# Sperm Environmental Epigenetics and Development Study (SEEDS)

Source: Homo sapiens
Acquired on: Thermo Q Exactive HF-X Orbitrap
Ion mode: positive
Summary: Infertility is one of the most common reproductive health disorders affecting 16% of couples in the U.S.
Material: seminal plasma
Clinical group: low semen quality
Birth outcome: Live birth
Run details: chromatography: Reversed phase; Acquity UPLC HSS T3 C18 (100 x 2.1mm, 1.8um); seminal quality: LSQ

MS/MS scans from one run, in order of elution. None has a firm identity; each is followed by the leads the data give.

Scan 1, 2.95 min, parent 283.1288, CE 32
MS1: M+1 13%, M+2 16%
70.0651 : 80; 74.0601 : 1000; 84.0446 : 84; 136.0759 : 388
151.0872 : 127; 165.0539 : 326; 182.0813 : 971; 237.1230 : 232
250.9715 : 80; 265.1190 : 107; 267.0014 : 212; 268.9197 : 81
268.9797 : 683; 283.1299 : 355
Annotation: Tentatively Thr-Tyr, CC(O)C(N)C(=O)NC(Cc1ccc(O)cc1)C(=O)O or a related isomer (C13H18N2O5, [M+H]+). Class: Carboxylic acids and derivatives. (p = 0.67).
Possible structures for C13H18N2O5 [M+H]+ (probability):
  Thr-Tyr, CC(O)C(N)C(=O)NC(Cc1ccc(O)cc1)C(=O)O 0.67
  not listed 0.33
Peak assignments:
  70.0651 = C4H8N+
  74.0601 = C3H8NO+
  84.0446 = C4H6NO+
  136.0759 = C8H10NO+
  151.0872 = C8H11N2O+
  165.0539 = C9H9O3+
  182.0813 = C9H12NO3+
  237.1230 = C12H17N2O3+ loss of CH2O2
  265.1190 = C13H17N2O4+ loss of H2O
  283.1299 = C13H19N2O5+ (precursor)

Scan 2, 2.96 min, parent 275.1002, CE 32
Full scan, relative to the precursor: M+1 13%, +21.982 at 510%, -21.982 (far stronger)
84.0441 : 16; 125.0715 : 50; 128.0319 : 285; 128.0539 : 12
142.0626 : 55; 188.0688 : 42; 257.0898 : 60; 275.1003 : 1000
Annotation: Tentatively H-Phe-Ser-OH, NC(Cc1ccccc1)C(=O)NC(CO)C(=O)O or a related isomer (C12H16N2O4, [M+Na]+). Class: Carboxylic acids and derivatives. (p = 0.51).
Possible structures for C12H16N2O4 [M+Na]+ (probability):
  Ser-phe, NC(CO)C(=O)NC(Cc1ccccc1)C(=O)O 0.30
  H-Phe-Ser-OH, NC(Cc1ccccc1)C(=O)NC(CO)C(=O)O 0.29
  not listed 0.41
Peak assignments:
  84.0441 = C4H6NO+
  125.0715 = C6H9N2O+
  128.0319 = C3H7NNaO3+
  142.0626 = C8H9NNa+
  188.0688 = C9H11NNaO2+ loss of C3H5NO2
  257.0898 = C12H14N2NaO3+ loss of H2O
  275.1003 = C12H16N2NaO4+ (precursor)

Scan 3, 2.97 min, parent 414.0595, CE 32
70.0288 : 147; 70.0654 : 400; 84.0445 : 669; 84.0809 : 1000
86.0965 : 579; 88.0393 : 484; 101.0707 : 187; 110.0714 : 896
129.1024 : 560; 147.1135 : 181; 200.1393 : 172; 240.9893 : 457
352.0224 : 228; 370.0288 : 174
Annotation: Ranked ion formulas (unconfirmed): C15H16N3O9S+, score 0.09. Low-mass fragments fit 147.1135 C6H15N2O2+, 129.1024 C6H13N2O+, 110.0714 C5H8N3+, 101.0707 C4H9N2O+, 88.0393 C3H6NO2+, 86.0965 C5H12N+, 84.0809 C5H10N+, 84.0445 C4H6NO+, 70.0654 C4H8N+, 70.0288 C3H4NO+. Often a marker: 110.0714 (histidine immonium), 86.0965 (leucine or isoleucine immonium), 84.0809 (lysine or pipecolate immonium); isomers are possible. The spectrum may be mixed.

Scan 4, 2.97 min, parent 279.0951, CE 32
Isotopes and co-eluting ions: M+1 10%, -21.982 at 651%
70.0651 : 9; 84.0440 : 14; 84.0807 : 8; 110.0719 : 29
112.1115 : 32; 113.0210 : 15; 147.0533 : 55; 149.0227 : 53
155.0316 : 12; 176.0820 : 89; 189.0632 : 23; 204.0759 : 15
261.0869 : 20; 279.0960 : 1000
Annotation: Likely formula C11H16N2O5 ([M+Na]+, ion C11H16N2NaO5+). (p = 0.97).
Possible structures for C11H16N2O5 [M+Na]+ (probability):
  1-(beta-Ribofuranosyl)-1,4-dihydronicotinamide, NC(=O)C1=CN(C2OC(CO)C(O)C2O)C=CC1 0.34
  O=C(NC1OC(CO)C(O)C1O)C1C=NC=CC1 0.16
  NC(=O)C1(C2OC(CO)C(O)C2O)C=CC=CN1 0.12
  not listed 0.38
Peak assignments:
  70.0651 = C4H8N+
  84.0440 = C4H6NO+
  84.0807 = C5H10N+
  112.1115 = C7H14N+
  113.0210 = C3H6NaO3+
  147.0533 = C6H8N2NaO+
  149.0227 = C8H5O3+
  155.0316 = C5H8NaO4+
  189.0632 = C8H10N2NaO2+ loss of C3H6O3
  204.0759 = C10H13NaO3+•
  279.0960 = C11H16N2NaO5+ (precursor)

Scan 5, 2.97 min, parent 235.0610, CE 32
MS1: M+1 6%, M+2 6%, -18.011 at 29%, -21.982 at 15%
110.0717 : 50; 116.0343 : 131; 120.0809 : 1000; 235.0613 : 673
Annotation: Ranked ion formulas (unconfirmed): C10H13ClN2NaO+, score 0.21. Low-mass fragments fit 116.0343 C4H6NO3+, 110.0717 C5H8N3+.

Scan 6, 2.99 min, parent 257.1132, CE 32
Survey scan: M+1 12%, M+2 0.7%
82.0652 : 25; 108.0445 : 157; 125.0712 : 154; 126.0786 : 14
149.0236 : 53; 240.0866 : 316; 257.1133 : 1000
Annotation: Tentatively 1-(beta-Ribofuranosyl)-1,4-dihydronicotinamide, NC(=O)C1=CN(C2OC(CO)C(O)C2O)C=CC1 (C11H16N2O5, [M+H]+). (p = 0.59).
Possible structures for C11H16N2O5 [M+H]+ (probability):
  1-(beta-Ribofuranosyl)-1,4-dihydronicotinamide, NC(=O)C1=CN(C2OC(CO)C(O)C2O)C=CC1 0.59
  NC(=O)C1=CN(C2(O)COC(CO)C2O)C=CC1 0.03
  not listed 0.38
Peak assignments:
  82.0652 = C5H8N+
  108.0445 = C6H6NO+
  125.0712 = C6H9N2O+
  149.0236 = C8H5O3+
  240.0866 = C11H14NO5+ loss of NH3
  257.1133 = C11H17N2O5+ (precursor)

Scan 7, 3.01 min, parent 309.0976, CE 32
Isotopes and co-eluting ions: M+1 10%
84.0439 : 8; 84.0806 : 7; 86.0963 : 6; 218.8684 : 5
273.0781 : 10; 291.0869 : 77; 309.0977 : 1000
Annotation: Ranked ion formulas (unconfirmed): C16H13N4O3+, score 0.61. Top candidate: [M+H]+ of C16H12N4O3. Assuming C16H13N4O3+: assigned ions: 291.0869 C16H11N4O2+, 273.0781 C16H9N4O+, 84.0439 C4H6NO+. Mass differences fit H2O to 291.0869.

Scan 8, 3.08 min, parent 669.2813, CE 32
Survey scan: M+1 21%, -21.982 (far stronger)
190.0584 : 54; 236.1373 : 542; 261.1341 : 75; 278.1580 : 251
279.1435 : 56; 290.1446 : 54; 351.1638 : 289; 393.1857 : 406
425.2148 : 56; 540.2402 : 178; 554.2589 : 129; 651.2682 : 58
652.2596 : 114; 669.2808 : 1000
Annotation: Likely formula C25H42N8O12 ([M+Na]+, ion C25H42N8NaO12+). (p = 0.83).
Peak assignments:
  190.0584 = C7H9N3NaO2+
  236.1373 = C10H19N3NaO2+
  290.1446 = C8H21N5NaO5+
  540.2402 = C20H35N7NaO9+
  554.2589 = C23H36N7O9+
  669.2808 = C25H42N8NaO12+ (precursor)

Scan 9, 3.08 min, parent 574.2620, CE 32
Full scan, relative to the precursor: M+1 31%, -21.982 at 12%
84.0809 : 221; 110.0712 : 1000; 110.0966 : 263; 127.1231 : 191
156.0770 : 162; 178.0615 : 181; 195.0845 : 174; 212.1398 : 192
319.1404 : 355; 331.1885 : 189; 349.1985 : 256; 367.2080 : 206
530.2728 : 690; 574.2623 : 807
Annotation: Ranked ion formulas (unconfirmed): C26H36N7O8+, score 0.14. Mass differences fit CO2 to 530.2728. Low-mass fragments fit 156.0770 C6H10N3O2+, 127.1231 C7H15N2+, 110.0966 C7H12N+, 110.0712 C5H8N3+, 84.0809 C5H10N+. Often a marker: 110.0712 (histidine immonium), 84.0809 (lysine or pipecolate immonium); isomers are possible.

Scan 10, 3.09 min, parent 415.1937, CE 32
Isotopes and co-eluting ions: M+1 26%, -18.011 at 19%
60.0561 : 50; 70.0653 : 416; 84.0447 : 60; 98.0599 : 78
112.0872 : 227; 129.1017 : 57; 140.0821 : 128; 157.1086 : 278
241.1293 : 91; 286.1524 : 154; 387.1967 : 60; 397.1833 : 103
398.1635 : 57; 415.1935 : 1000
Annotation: Likely formula C16H26N6O7 ([M+H]+, ion C16H27N6O7+). (p = 0.77).
Peak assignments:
  70.0653 = C4H8N+
  84.0447 = C4H6NO+
  98.0599 = C5H8NO+
  112.0872 = C5H10N3+
  129.1017 = C6H13N2O+
  140.0821 = C6H10N3O+
  157.1086 = C6H13N4O+
  286.1524 = C13H22N2O5+•
  397.1833 = C16H25N6O6+ loss of H2O
  415.1935 = C16H27N6O7+ (precursor)

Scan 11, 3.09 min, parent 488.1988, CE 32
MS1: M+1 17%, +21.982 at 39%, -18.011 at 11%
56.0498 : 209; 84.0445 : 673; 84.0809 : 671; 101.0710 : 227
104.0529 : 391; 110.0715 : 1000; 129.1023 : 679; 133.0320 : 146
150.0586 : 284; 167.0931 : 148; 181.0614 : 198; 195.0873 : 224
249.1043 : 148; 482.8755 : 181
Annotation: Low-mass fragments fit 167.0931 C7H11N4O+, 129.1023 C6H13N2O+, 110.0715 C5H8N3+, 101.0710 C4H9N2O+, 84.0809 C5H10N+, 84.0445 C4H6NO+, 56.0498 C3H6N+. Often a marker: 110.0715 (histidine immonium), 84.0809 (lysine or pipecolate immonium), 84.0445 (glutamate or glutamine fragment); isomers are possible.

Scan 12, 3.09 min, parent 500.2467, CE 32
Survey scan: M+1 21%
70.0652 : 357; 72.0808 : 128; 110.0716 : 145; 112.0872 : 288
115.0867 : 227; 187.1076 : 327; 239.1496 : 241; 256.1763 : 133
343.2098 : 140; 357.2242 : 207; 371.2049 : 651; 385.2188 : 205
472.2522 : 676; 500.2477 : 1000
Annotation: Mass differences fit CO to 472.2522, C5H7NO3 to 371.2049. Low-mass fragments fit 115.0867 C5H11N2O+, 112.0872 C5H10N3+, 110.0716 C5H8N3+, 72.0808 C4H10N+, 70.0652 C4H8N+. Often a marker: 110.0716 (histidine immonium), 70.0652 (proline immonium); isomers are possible.

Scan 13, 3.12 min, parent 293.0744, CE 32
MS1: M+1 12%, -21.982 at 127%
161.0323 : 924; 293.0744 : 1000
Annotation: Likely formula C11H14N2O6 ([M+Na]+, ion C11H14N2NaO6+). (p = 0.83).
Peak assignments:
  161.0323 = C6H6N2NaO2+
  293.0744 = C11H14N2NaO6+ (precursor)

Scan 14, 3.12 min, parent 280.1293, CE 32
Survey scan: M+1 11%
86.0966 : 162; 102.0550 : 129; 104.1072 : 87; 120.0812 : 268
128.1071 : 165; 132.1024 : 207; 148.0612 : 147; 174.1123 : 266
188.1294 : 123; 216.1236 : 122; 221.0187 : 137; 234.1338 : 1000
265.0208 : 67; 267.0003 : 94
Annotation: Best ion formula, uncertain: C13H18N3O4+. The call may need more than this one scan.

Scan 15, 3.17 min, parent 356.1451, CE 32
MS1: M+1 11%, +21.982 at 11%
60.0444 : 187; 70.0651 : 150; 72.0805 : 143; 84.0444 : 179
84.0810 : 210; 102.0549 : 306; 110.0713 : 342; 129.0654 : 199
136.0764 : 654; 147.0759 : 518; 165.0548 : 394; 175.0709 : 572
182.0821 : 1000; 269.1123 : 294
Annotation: Tentatively Ser-Ser-Tyr, NC(CO)C(=O)NC(CO)C(=O)NC(Cc1ccc(O)cc1)C(=O)O or a related isomer (C15H21N3O7, [M+H]+). Class: Polypeptides. (p = 0.67).
Possible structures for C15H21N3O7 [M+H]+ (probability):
  Ser-Ser-Tyr, NC(CO)C(=O)NC(CO)C(=O)NC(Cc1ccc(O)cc1)C(=O)O 0.67
  not listed 0.33
Peak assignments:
  60.0444 = C2H6NO+
  70.0651 = C4H8N+
  72.0805 = C4H10N+
  84.0444 = C4H6NO+
  84.0810 = C5H10N+
  102.0549 = C4H8NO2+
  110.0713 = C5H8N3+
  129.0654 = C5H9N2O2+
  136.0764 = C8H10NO+
  147.0759 = C5H11N2O3+
  165.0548 = C9H9O3+
  175.0709 = C6H11N2O4+
  182.0821 = C9H12NO3+

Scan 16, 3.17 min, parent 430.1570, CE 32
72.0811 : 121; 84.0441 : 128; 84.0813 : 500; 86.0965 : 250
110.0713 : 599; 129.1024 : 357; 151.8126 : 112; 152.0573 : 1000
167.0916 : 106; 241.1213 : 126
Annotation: Ranked ion formulas (unconfirmed): C16H24N5O9+, score 0.58. Top candidate: [M+H]+ of C16H23N5O9. Assuming C16H24N5O9+: fragments: 167.0916 C6H15O5+, 152.0573 C5H6N5O+, 129.1024 C6H13N2O+, 110.0713 C5H8N3+, 86.0965 C5H12N+, 84.0813 C5H10N+, 84.0441 C4H6NO+, 72.0811 C4H10N+. The spectrum may be mixed.

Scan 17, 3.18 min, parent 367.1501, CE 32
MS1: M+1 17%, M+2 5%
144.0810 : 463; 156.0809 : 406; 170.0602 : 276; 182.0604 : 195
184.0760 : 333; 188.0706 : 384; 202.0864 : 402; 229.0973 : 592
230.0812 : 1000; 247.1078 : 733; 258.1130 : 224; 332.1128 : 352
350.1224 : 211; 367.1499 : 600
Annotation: Ranked ion formulas (unconfirmed): C17H23N2O7+, score 0.94. Top candidate: [M+H]+ of C17H22N2O7. Assuming C17H23N2O7+: peaks explained: 350.1224 C17H20NO7+, 332.1128 C17H18NO6+, 258.1130 C15H16NO3+, 247.1078 C13H15N2O3+, 230.0812 C13H12NO3+, 229.0973 C13H13N2O2+, 202.0864 C12H12NO2+, 188.0706 C11H10NO2+, 184.0760 C12H10NO+, 182.0604 C12H8NO+, 170.0602 C11H8NO+, 156.0809 C11H10N+, 144.0810 C10H10N+. Mass differences fit H2O + NH3 to 332.1128.

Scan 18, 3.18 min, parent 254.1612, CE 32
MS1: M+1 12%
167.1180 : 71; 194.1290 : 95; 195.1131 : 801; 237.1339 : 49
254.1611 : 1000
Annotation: Tentatively Verpacamide A, NC(N)=NCCCC1NC(=O)C2CCCN2C1=O or a related isomer (C11H19N5O2, [M+H]+). Class: Carboxylic acids and derivatives. (p = 0.60).
Possible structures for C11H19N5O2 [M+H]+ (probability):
  Verpacamide A, NC(N)=NCCCC1NC(=O)C2CCCN2C1=O 0.60
  not listed 0.40
Peak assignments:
  167.1180 = C9H15N2O+ loss of C2H5N3O
  194.1290 = C10H16N3O+ loss of CH4N2O
  195.1131 = C10H15N2O2+ loss of CH5N3
  237.1339 = C11H17N4O2+ loss of NH3
  254.1611 = C11H20N5O2+ (precursor)

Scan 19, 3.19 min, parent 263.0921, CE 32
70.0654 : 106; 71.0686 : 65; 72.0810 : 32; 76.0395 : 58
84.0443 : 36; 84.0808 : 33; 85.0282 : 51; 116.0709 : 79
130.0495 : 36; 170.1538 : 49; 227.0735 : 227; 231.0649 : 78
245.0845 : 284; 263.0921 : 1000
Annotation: Low-mass fragments fit 130.0495 C5H8NO3+, 116.0709 C5H10NO2+, 85.0282 C4H5O2+, 84.0808 C5H10N+, 84.0443 C4H6NO+, 76.0395 C2H6NO2+, 72.0810 C4H10N+, 70.0654 C4H8N+. Often a marker: 70.0654 (proline immonium); isomers are possible. The spectrum may be mixed.

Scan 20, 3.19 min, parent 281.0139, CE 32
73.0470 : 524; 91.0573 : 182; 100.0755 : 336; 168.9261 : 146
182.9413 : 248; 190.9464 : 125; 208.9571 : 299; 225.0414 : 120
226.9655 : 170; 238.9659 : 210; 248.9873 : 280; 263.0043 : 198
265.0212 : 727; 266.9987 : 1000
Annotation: Likely inorganic or metal-containing ion. (p = 0.80) The spectrum may be mixed.

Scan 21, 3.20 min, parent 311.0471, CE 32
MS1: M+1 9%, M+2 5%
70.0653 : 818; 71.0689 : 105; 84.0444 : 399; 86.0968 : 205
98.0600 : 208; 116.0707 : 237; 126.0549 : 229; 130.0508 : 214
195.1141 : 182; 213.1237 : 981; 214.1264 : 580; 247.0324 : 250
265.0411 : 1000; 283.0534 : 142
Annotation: Mass differences fit CO to 283.0534, CH2O2 to 265.0411, CH2O2 + H2O to 247.0324. Low-mass fragments fit 126.0549 C6H8NO2+, 116.0707 C5H10NO2+, 98.0600 C5H8NO+, 86.0968 C5H12N+, 84.0444 C4H6NO+, 70.0653 C4H8N+. Often a marker: 86.0968 (leucine or isoleucine immonium), 84.0444 (glutamate or glutamine fragment), 70.0653 (proline immonium); isomers are possible.

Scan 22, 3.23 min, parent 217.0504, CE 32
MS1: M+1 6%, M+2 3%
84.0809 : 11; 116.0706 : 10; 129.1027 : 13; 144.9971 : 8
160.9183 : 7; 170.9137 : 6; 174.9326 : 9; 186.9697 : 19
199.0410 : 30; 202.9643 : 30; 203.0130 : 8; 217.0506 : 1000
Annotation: Mass differences fit H2O to 199.0410. Low-mass fragments fit 84.0809 C5H10N+. Often a marker: 84.0809 (lysine or pipecolate immonium); isomers are possible.

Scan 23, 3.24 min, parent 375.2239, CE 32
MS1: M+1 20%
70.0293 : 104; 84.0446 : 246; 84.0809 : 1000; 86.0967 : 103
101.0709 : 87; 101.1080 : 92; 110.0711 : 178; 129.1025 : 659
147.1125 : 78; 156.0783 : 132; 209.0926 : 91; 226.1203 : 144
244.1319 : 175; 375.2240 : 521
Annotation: Tentatively Asp-Lys-Leu, CC(C)CC(NC(=O)C(CCCCN)NC(=O)C(N)CC(=O)O)C(=O)O or a related isomer (C16H30N4O6, [M+H]+). Class: Polypeptides. (p = 0.52).
Possible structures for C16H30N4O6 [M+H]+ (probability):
  Asp-Lys-Leu, CC(C)CC(NC(=O)C(CCCCN)NC(=O)C(N)CC(=O)O)C(=O)O 0.09
  Asp-Lys-Ile, CCC(C)C(NC(=O)C(CCCCN)NC(=O)C(N)CC(=O)O)C(=O)O 0.05
  not listed 0.86
Peak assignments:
  70.0293 = C3H4NO+
  84.0446 = C4H6NO+
  84.0809 = C5H10N+
  86.0967 = C5H12N+
  101.0709 = C4H9N2O+
  101.1080 = C5H13N2+
  110.0711 = C5H8N3+
  129.1025 = C6H13N2O+
  147.1125 = C6H15N2O2+
  226.1203 = C12H18O4+•
  244.1319 = C13H16N4O+•
  375.2240 = C16H31N4O6+ (precursor)

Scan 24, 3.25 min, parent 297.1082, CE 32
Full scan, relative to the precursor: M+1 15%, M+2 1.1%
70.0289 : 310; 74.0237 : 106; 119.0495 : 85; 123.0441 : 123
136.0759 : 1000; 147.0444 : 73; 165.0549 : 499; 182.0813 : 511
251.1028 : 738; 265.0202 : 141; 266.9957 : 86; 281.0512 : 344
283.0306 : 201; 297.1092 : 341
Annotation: Tentatively NC(CC(=O)NC(Cc1ccc(O)cc1)C(=O)O)C(=O)O (C13H16N2O6, [M+H]+). (p = 0.59).
Possible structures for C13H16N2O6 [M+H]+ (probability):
  NC(CC(=O)NC(Cc1ccc(O)cc1)C(=O)O)C(=O)O 0.59
  Aspartyltyrosine, NC(CC(=O)O)C(=O)NC(Cc1ccc(O)cc1)C(=O)O 0.09
  not listed 0.32
Peak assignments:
  70.0289 = C3H4NO+
  74.0237 = C2H4NO2+
  119.0495 = C8H7O+
  123.0441 = C7H7O2+
  136.0759 = C8H10NO+
  147.0444 = C9H7O2+
  165.0549 = C9H9O3+
  182.0813 = C9H12NO3+
  251.1028 = C12H15N2O4+ loss of CH2O2
  297.1092 = C13H17N2O6+ (precursor)

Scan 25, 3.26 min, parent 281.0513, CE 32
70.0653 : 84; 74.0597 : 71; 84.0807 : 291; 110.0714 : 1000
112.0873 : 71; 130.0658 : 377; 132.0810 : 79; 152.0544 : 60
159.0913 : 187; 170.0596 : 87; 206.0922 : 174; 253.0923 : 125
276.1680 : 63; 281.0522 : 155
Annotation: Likely siloxane background ion. This scan alone may not settle the call. (p = 0.93) The spectrum may be mixed.

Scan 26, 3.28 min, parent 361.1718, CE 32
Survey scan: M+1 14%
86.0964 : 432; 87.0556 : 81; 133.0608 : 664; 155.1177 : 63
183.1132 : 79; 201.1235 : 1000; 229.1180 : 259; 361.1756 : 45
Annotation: Likely formula C14H24N4O7 ([M+H]+, ion C14H25N4O7+). Class: Polypeptides. (p = 1.00).
Possible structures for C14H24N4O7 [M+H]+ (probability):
  Asp-Leu-Asn, CC(C)CC(NC(=O)C(N)CC(=O)O)C(=O)NC(CC(N)=O)C(=O)O 0.15
  not listed 0.85
Peak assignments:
  86.0964 = C5H12N+
  87.0556 = C3H7N2O+
  133.0608 = C4H9N2O3+
  155.1177 = C8H15N2O+
  183.1132 = C9H15N2O2+
  201.1235 = C9H17N2O3+
  229.1180 = C10H17N2O4+
  361.1756 = C14H25N4O7+ (precursor)

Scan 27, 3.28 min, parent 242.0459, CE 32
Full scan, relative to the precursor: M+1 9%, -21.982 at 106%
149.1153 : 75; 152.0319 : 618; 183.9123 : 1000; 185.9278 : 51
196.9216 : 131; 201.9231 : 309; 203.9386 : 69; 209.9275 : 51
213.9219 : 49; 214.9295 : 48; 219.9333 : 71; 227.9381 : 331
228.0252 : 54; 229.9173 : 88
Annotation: Likely inorganic or metal-containing ion. (p = 0.80)

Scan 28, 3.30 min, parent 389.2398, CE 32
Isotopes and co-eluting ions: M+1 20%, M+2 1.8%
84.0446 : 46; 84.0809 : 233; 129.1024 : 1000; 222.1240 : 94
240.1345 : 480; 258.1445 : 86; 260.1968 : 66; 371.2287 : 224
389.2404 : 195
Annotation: Tentatively Glu-Lys-Leu, CC(C)CC(NC(=O)C(CCCCN)NC(=O)C(N)CCC(=O)O)C(=O)O or a related isomer (C17H32N4O6, [M+H]+). Class: Polypeptides. (p = 0.51).
Possible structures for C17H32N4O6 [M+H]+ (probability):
  Glu-Lys-Leu, CC(C)CC(NC(=O)C(CCCCN)NC(=O)C(N)CCC(=O)O)C(=O)O 0.08
  Glu-Lys-Ile, CCC(C)C(NC(=O)C(CCCCN)NC(=O)C(N)CCC(=O)O)C(=O)O 0.05
  not listed 0.87
Peak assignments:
  84.0446 = C4H6NO+
  84.0809 = C5H10N+
  129.1024 = C6H13N2O+
  240.1345 = C11H18N3O3+
  258.1445 = C11H20N3O4+
  260.1968 = C12H26N3O3+
  371.2287 = C17H31N4O5+ loss of H2O
  389.2404 = C17H33N4O6+ (precursor)

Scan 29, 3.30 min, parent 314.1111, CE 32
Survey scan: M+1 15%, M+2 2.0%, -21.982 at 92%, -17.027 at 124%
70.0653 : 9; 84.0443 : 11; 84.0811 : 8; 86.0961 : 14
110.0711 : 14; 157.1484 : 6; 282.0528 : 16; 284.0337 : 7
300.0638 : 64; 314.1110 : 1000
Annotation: Ion formula C14H17N3NaO4+; adduct and structure open. Another ion of the same compound would help confirm this.
